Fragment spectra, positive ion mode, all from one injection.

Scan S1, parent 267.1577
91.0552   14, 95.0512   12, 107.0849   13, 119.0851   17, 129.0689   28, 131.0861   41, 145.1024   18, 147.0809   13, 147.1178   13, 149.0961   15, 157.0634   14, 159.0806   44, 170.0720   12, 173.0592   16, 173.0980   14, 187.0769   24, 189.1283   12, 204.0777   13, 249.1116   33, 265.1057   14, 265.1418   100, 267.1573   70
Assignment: Tentative composition C13H24NaO4+. This scan alone may not settle the call. tR 229 s.

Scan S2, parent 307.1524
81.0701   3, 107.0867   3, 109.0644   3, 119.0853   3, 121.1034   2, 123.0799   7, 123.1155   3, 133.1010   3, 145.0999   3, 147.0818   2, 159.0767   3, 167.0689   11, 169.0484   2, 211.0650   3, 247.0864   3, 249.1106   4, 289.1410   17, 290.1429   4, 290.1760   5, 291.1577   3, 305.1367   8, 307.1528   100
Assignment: Tentative composition C15H24NaO5+. tR 230 s.
Peak formulas, by exact mass: 307.1528 C15H24NaO5+ precursor; 289.1410 C15H22NaO4+ (H2O lost); 249.1106 C12H18NaO4+ (C3H6O lost); 169.0484 C6H10NaO4+ (C9H14O lost); 167.0689 C7H12NaO3+ (C8H12O2 lost); 147.0818 C10H11O+ (C5H13NaO4 lost); 121.1034 C9H13+ (C6H11NaO5 lost); 107.0867 C8H11+; 81.0701 C6H9+

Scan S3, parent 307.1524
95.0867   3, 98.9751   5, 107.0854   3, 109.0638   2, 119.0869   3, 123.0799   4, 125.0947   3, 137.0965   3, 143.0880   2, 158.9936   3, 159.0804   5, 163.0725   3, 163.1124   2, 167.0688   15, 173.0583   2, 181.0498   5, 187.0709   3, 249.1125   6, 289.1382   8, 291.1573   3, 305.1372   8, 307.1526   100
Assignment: Ion formula C15H24NaO5+; adduct and structure open. This scan alone may not settle the call. tR 231 s.
Peak formulas, by exact mass: 307.1526 C15H24NaO5+ precursor; 173.0583 C9H10NaO2+ (C6H14O3 lost); 167.0688 C7H12NaO3+ (C8H12O2 lost); 163.1124 C11H15O+ (C4H9NaO4 lost); 163.0725 C8H12NaO2+ (C7H12O3 lost); 143.0880 C11H11+ (C4H13NaO5 lost); 137.0965 C9H13O+ (C6H11NaO4 lost); 125.0947 C6H14NaO+ (C9H10O4 lost); 119.0869 C9H11+ (C6H13NaO5 lost); 95.0867 C7H11+

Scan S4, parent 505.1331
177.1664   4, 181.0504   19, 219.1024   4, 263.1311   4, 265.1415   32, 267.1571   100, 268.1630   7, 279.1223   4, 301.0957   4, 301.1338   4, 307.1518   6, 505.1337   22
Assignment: Ion formula C22H26NaO12+; adduct and structure open. This scan alone may not settle the call. tR 235 s.

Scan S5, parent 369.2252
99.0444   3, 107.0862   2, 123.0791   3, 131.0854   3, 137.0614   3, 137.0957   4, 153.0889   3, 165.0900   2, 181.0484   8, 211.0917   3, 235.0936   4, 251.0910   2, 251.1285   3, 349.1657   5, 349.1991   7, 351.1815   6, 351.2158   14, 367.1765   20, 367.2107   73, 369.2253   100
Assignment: Likely formula C18H34O6 ([M+Na]+, ion C18H34NaO6+). tR 235 s.

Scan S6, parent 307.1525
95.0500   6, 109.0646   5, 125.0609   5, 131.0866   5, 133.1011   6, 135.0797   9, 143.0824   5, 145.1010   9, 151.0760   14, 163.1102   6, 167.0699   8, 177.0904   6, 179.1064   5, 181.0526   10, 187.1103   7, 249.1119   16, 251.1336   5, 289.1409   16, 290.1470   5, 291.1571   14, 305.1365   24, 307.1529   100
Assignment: Tentative composition C15H24NaO5+. tR 236 s.
Peak formulas, by exact mass: 307.1529 C15H24NaO5+ precursor; 289.1409 C15H22NaO4+ (H2O lost); 187.1103 C11H16NaO+ (C4H8O4 lost); 181.0526 C9H9O4+ (C6H15NaO lost); 163.1102 C9H16NaO+ (C6H8O4 lost); 151.0760 C9H11O2+ (C6H13NaO3 lost); 131.0866 C10H11+ (C5H13NaO5 lost); 125.0609 C7H9O2+ (C8H15NaO3 lost); 95.0500 C6H7O+

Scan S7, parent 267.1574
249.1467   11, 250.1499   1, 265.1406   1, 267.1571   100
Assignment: [M+Na]+ of C13H24O4; a weak lead is Brassylic acid, O=C(O)CCCCCCCCCCCC(=O)O or something close to it. tR 237 s.
Peak formulas, by exact mass: 267.1571 C13H24NaO4+ precursor; 249.1467 C13H22NaO3+ (H2O lost)
Ranked candidates for C13H24O4 [M+Na]+: Brassylic acid, O=C(O)CCCCCCCCCCCC(=O)O (0.41); 7-Megastigmene-3,5,6,9-tetraol, CC(O)C=CC1(O)C(C)(C)CC(O)CC1(C)O (0.03); something else (0.56)

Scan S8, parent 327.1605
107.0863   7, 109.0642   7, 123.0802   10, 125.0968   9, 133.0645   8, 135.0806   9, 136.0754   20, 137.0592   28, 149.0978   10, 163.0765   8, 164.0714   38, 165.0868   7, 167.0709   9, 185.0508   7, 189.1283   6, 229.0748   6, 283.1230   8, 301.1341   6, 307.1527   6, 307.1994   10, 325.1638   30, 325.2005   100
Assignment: Ion formula C20H23O4+; adduct and structure open. Some main peaks are unassigned, so the spectrum may be mixed. tR 241 s.

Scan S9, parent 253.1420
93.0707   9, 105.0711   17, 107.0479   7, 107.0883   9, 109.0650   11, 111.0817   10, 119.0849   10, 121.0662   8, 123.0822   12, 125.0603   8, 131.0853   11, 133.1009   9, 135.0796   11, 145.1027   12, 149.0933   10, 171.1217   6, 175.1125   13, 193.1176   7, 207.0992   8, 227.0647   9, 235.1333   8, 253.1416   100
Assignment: Tentative composition C12H22NaO4+. This scan alone may not settle the call. tR 246 s.
Peak formulas, by exact mass: 253.1416 C12H22NaO4+ precursor; 235.1333 C12H20NaO3+ (H2O lost); 207.0992 C10H16NaO3+ (C2H6O lost); 149.0933 C8H14NaO+ (C4H8O3 lost); 145.1027 C11H13+ (CH9NaO4 lost); 125.0603 C7H9O2+ (C5H13NaO2 lost); 123.0822 C8H11O+ (C4H11NaO3 lost); 121.0662 C8H9O+ (C4H13NaO3 lost); 111.0817 C7H11O+ (C5H11NaO3 lost); 107.0479 C5H8NaO+ (C7H14O3 lost); 105.0711 C8H9+ (C4H13NaO4 lost); 93.0707 C7H9+ (C5H13NaO4 lost)

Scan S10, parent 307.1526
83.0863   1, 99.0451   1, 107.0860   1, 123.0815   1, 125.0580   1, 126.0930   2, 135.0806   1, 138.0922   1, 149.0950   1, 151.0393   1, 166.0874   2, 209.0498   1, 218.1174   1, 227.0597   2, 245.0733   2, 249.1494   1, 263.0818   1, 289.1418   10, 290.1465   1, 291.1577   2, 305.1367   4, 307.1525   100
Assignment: Likely formula C15H24O5 ([M+Na]+, ion C15H24NaO5+). tR 249 s.

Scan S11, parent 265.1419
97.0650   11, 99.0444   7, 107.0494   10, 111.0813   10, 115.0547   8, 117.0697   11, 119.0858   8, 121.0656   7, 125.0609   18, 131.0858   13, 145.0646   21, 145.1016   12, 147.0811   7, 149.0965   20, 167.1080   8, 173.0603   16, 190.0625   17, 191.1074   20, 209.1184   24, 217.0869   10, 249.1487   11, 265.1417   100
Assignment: Likely formula C13H22O4 ([M+Na]+, ion C13H22NaO4+). This scan alone may not settle the call. tR 249 s.
Peak formulas, by exact mass: 265.1417 C13H22NaO4+ precursor; 167.1080 C10H15O2+ (C3H7NaO2 lost); 147.0811 C10H11O+ (C3H11NaO3 lost); 125.0609 C7H9O2+ (C6H13NaO2 lost); 121.0656 C8H9O+ (C5H13NaO3 lost); 119.0858 C9H11+ (C4H11NaO4 lost); 115.0547 C9H7+ (C4H15NaO4 lost); 111.0813 C7H11O+ (C6H11NaO3 lost); 107.0494 C7H7O+ (C6H15NaO3 lost); 99.0444 C5H7O2+ (C8H15NaO2 lost); 97.0650 C6H9O+ (C7H13NaO3 lost)

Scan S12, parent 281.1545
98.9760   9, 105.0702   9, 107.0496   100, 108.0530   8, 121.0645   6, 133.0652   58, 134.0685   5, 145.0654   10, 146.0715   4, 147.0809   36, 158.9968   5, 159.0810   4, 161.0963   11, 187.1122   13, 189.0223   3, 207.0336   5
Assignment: Tentative composition C19H21O2+. tR 251 s.
Peak formulas, by exact mass: 187.1122 C13H15O+ (C6H6O lost); 161.0963 C11H13O+ (C8H8O lost); 159.0810 C11H11O+ (C8H10O lost); 147.0809 C10H11O+ (C9H10O lost); 145.0654 C10H9O+ (C9H12O lost); 133.0652 C9H9O+ (C10H12O lost); 121.0645 C8H9O+ (C11H12O lost); 107.0496 C7H7O+ (C12H14O lost); 105.0702 C8H9+ (C11H12O2 lost)

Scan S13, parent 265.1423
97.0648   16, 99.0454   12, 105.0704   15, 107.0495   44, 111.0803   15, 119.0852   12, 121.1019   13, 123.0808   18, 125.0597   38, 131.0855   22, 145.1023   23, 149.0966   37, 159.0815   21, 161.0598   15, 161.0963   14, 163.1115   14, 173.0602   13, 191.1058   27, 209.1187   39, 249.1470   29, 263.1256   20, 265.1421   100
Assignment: Likely formula C13H22O4 ([M+Na]+, ion C13H22NaO4+). This scan alone may not settle the call. tR 251 s.
Peak formulas, by exact mass: 265.1421 C13H22NaO4+ precursor; 159.0815 C11H11O+ (C2H11NaO3 lost); 149.0966 C10H13O+ (C3H9NaO3 lost); 145.1023 C11H13+ (C2H9NaO4 lost); 123.0808 C8H11O+ (C5H11NaO3 lost); 121.1019 C9H13+ (C4H9NaO4 lost); 107.0495 C7H7O+ (C6H15NaO3 lost); 105.0704 C8H9+ (C5H13NaO4 lost); 99.0454 C5H7O2+ (C8H15NaO2 lost)

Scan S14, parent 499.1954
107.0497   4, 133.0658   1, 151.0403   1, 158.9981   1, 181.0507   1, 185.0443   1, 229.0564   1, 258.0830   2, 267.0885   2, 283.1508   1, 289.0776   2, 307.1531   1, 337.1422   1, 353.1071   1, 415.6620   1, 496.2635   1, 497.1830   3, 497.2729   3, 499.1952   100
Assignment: Tentative composition C25H32NaO9+. Another ion of the same compound would help confirm this. tR 255 s.

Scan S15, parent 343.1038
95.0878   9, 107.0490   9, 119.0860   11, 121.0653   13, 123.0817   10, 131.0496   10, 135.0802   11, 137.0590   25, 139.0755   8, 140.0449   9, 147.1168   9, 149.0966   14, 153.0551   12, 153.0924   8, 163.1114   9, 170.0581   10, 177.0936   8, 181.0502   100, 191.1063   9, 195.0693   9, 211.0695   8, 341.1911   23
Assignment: Likely formula C15H18O9 ([M+H]+, ion C15H19O9+). This scan alone may not settle the call. tR 260 s.
Peak formulas, by exact mass: 191.1063 C12H15O2+ (C3H4O7 lost); 181.0502 C9H9O4+ (C6H10O5 lost); 177.0936 C11H13O2+ (C4H6O7 lost); 163.1114 C11H15O+ (C4H4O8 lost); 153.0924 C9H13O2+ (C6H6O7 lost); 153.0551 C8H9O3+ (C7H10O6 lost); 149.0966 C10H13O+ (C5H6O8 lost); 147.1168 C11H15+ (C4H4O9 lost); 139.0755 C8H11O2+; 137.0590 C8H9O2+; 135.0802 C9H11O+; 131.0496 C9H7O+; 123.0817 C8H11O+; 121.0653 C8H9O+; 119.0860 C9H11+; 107.0490 C7H7O+; 95.0878 C7H11+

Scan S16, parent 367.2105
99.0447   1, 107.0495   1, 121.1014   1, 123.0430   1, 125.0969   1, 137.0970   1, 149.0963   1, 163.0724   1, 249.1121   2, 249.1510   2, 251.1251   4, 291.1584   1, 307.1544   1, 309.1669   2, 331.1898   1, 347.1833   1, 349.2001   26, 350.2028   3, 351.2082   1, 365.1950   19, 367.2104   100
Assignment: Tentative composition C18H32NaO6+. tR 260 s.
Peak formulas, by exact mass: 367.2104 C18H32NaO6+ precursor; 349.2001 C18H30NaO5+ (H2O lost); 309.1669 C15H26NaO5+ (C3H6O lost); 307.1544 C15H24NaO5+ (C3H8O lost); 251.1251 C12H20NaO4+ (C6H12O2 lost); 249.1510 C15H21O3+ (C3H11NaO3 lost); 249.1121 C12H18NaO4+ (C6H14O2 lost); 99.0447 C5H7O2+
Ranked candidates for C18H32O6 [M+Na]+: delta14-9-PhytoF, CCC(O)C=CC(O)C1CC(O)C(CCCCCCCC(=O)O)O1 (0.06); delta10-13-PhytoF, CCC1OC(C(O)C=CC(O)CCCCCCCC(=O)O)CC1O (0.04); something else (0.90)

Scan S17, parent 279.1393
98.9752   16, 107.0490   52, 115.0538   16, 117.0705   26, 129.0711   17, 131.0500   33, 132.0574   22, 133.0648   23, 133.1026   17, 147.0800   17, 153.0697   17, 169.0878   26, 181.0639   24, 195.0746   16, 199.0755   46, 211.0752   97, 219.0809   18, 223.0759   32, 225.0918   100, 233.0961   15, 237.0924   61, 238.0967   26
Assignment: Likely formula C19H18O2 ([M+H]+, ion C19H19O2+). tR 262 s.
Peak formulas, by exact mass: 237.0924 C16H13O2+ (C3H6 lost); 233.0961 C17H13O+ (C2H6O lost); 225.0918 C15H13O2+ (C4H6 lost); 223.0759 C15H11O2+ (C4H8 lost); 219.0809 C16H11O+ (C3H8O lost); 211.0752 C14H11O2+ (C5H8 lost); 199.0755 C13H11O2+ (C6H8 lost); 181.0639 C13H9O+ (C6H10O lost); 153.0697 C12H9+ (C7H10O2 lost); 147.0800 C10H11O+ (C9H8O lost); 133.1026 C10H13+ (C9H6O2 lost); 133.0648 C9H9O+ (C10H10O lost); 131.0500 C9H7O+ (C10H12O lost); 129.0711 C10H9+ (C9H10O2 lost); 117.0705 C9H9+ (C10H10O2 lost); 115.0538 C9H7+ (C10H12O2 lost); 107.0490 C7H7O+ (C12H12O lost)
Ranked candidates: Oc1ccc2cc1Oc1ccc(cc1)CCC=CC=CC2 as [M+H]+ (0.25); Oc1ccc2cc1Oc1ccc(cc1)CCC=CC(O)CC2 as [M+H-H2O]+ (0.04); something else (0.71)

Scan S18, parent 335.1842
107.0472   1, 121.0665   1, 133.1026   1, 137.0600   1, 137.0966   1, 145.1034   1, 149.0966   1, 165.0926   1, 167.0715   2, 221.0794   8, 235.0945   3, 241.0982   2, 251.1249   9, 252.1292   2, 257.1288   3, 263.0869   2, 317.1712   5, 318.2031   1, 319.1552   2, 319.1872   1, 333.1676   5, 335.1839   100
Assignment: Tentative composition C17H28NaO5+. This scan alone may not settle the call. tR 265 s.
Peak formulas, by exact mass: 335.1839 C17H28NaO5+ precursor; 319.1552 C16H24NaO5+ (CH4 lost); 317.1712 C17H26NaO4+ (H2O lost); 251.1249 C12H20NaO4+ (C5H8O lost); 235.0945 C11H16NaO4+ (C6H12O lost); 221.0794 C10H14NaO4+ (C7H14O lost); 167.0715 C9H11O3+ (C8H17NaO2 lost); 165.0926 C10H13O2+ (C7H15NaO3 lost); 149.0966 C10H13O+ (C7H15NaO4 lost); 145.1034 C11H13+ (C6H15NaO5 lost); 137.0966 C9H13O+ (C8H15NaO4 lost); 133.1026 C10H13+; 121.0665 C8H9O+; 107.0472 C5H8NaO+
Ranked candidates for C17H28O5 [M+Na]+: Arteether, CCOC1OC2OC3(C)CCC4C(C)CCC(C1C)C24OO3 (0.25); something else (0.75)

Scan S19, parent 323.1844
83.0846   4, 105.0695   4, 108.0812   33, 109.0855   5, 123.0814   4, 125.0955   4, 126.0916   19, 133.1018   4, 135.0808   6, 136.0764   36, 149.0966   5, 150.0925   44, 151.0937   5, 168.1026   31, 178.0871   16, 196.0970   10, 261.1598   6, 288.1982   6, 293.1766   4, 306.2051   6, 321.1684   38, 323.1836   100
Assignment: Tentative composition C18H27O5+. This spectrum alone may not be enough to confirm it. Some main peaks are unassigned, so the spectrum may be mixed. tR 270 s.

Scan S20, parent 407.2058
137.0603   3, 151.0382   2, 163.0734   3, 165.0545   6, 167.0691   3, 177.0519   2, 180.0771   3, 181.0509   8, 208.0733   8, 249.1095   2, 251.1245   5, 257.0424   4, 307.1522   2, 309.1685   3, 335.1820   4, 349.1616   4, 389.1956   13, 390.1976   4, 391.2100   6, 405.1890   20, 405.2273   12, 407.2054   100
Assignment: Tentative composition C20H32NaO7+. tR 270 s.
Peak formulas, by exact mass: 407.2054 C20H32NaO7+ precursor; 389.1956 C20H30NaO6+ (H2O lost); 349.1616 C17H26NaO6+ (C3H6O lost); 335.1820 C17H28NaO5+ (C3H4O2 lost); 307.1522 C15H24NaO5+ (C5H8O2 lost); 251.1245 C12H20NaO4+ (C8H12O3 lost); 249.1095 C12H18NaO4+ (C8H14O3 lost); 181.0509 C9H9O4+; 177.0519 C8H10NaO3+; 167.0691 C7H12NaO3+; 163.0734 C8H12NaO2+; 137.0603 C8H9O2+

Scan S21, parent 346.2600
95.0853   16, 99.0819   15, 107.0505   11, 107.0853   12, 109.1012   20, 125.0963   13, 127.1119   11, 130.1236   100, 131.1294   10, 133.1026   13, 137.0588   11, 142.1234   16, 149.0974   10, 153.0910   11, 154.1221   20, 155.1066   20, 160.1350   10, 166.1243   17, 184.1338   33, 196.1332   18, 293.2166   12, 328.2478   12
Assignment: Likely formula C18H35NO5 ([M+H]+, ion C18H36NO5+). This scan alone may not settle the call. tR 271 s.
Peak formulas, by exact mass: 328.2478 C18H34NO4+ (H2O lost); 293.2166 C18H29O3+ (2 H2O + NH3 lost); 184.1338 C10H18NO2+ (C8H18O3 lost); 166.1243 C10H16NO+ (C8H20O4 lost); 160.1350 C8H18NO2+ (C10H18O3 lost); 155.1066 C9H15O2+ (C9H21NO3 lost); 154.1221 C9H16NO+ (C9H20O4 lost); 153.0910 C9H13O2+ (C9H23NO3 lost); 149.0974 C10H13O+ (C8H23NO4 lost); 142.1234 C8H16NO+; 137.0588 C8H9O2+; 133.1026 C10H13+; 130.1236 C7H16NO+; 127.1119 C8H15O+; 125.0963 C8H13O+; 109.1012 C8H13+; 107.0853 C8H11+; 107.0505 C7H7O+; 99.0819 C6H11O+; 95.0853 C7H11+

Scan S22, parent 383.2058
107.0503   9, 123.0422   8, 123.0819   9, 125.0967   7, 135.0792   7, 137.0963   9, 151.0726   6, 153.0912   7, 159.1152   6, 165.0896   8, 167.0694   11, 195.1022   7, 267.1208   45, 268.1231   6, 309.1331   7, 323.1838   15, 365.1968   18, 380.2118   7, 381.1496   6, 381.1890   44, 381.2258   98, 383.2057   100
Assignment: Tentative composition C18H32NaO7+. This scan alone may not settle the call. tR 271 s.

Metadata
Organism: Homo sapiens
Instrument: maXis
Study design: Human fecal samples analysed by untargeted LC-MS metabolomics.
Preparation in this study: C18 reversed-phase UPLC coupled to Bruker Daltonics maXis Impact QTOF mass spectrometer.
Material: feces
Method: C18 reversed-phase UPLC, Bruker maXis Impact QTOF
Dataset: ONR - Human- QTOF
